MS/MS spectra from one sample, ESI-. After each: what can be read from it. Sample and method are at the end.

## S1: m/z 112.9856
{"mz": [68.996, 112.986], "int": [100.0, 5.8], "ann": ["CF3- (CO2 lost)", "precursor"]}
-> Tentatively Trifluoroacetic acid, O=C(O)C(F)(F)F (C2HF3O2, [M-H]-). Class: Carboxylic acids and derivatives. (p = 0.54). Eluted at 13.0 min. Energy setting: 30.
Candidates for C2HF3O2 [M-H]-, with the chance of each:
- 54% Trifluoroacetic acid, O=C(O)C(F)(F)F
- 10% 2,2-difluoro-2-hydroxyacetyl fluoride, O=C(F)C(O)(F)F
- 5% difluoromethyl carbonofluoridate, O=C(F)OC(F)F
- 31% something else

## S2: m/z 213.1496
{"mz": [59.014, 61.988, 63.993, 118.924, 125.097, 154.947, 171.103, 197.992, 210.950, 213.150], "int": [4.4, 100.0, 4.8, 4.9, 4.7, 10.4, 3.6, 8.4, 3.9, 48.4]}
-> Best ion formula, uncertain: C12H21O3-. The spectrum may be mixed. Eluted at 13.0 min. Energy setting: 30.

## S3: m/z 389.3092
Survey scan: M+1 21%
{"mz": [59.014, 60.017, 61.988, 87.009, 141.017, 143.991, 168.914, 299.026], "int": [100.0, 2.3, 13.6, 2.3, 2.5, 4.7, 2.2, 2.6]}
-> Fragments with one fitting formula: 59.014 C2H3O2-. Ranked ion formulas (unconfirmed): C22H45O3S- (score 0.20, explains 54%). Eluted at 13.1 min. Energy setting: 30.

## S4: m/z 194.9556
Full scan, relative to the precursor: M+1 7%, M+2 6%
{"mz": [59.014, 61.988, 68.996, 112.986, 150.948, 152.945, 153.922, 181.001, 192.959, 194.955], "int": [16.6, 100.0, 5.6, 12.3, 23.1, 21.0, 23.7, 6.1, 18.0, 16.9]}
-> Precursor loses C2H2O to 152.945. Eluted at 13.1 min. Energy setting: 30.

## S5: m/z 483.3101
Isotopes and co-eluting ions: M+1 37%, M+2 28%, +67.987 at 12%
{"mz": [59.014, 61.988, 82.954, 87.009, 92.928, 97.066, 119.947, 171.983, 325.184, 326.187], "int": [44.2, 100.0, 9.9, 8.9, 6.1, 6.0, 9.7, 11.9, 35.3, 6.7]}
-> Fragments with one fitting formula: 97.066 C6H9O-, 87.009 C3H3O3-, 59.014 C2H3O2-. Eluted at 13.0 min. Energy setting: 30.

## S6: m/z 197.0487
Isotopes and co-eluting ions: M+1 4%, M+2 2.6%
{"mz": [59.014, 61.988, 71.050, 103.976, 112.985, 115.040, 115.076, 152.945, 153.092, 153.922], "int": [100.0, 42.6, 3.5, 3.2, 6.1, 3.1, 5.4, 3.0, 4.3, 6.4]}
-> Fragments with one fitting formula: 115.076 C6H11O2-, 59.014 C2H3O2-. Eluted at 13.1 min. Energy setting: 30.

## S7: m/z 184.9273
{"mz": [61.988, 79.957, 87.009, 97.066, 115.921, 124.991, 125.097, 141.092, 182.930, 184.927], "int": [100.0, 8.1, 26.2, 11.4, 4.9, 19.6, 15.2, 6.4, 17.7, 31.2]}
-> Unassigned. The spectrum may be mixed. Eluted at 13.0 min. Energy setting: 30.

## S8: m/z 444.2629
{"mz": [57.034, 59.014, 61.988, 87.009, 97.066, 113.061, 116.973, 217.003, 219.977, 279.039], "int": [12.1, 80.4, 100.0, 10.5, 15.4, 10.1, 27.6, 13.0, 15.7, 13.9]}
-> Fragments with one fitting formula: 113.061 C6H9O2-, 97.066 C6H9O-, 87.009 C3H3O3-, 59.014 C2H3O2-, 57.034 C3H5O-. Eluted at 13.1 min. Energy setting: 30.

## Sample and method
Organism: Homo sapiens
Mass spectrometer: Thermo Q Exactive Orbitrap
Clinical group: treatment-resistant depression
Material: blood serum
Treatment: placebo
Sample: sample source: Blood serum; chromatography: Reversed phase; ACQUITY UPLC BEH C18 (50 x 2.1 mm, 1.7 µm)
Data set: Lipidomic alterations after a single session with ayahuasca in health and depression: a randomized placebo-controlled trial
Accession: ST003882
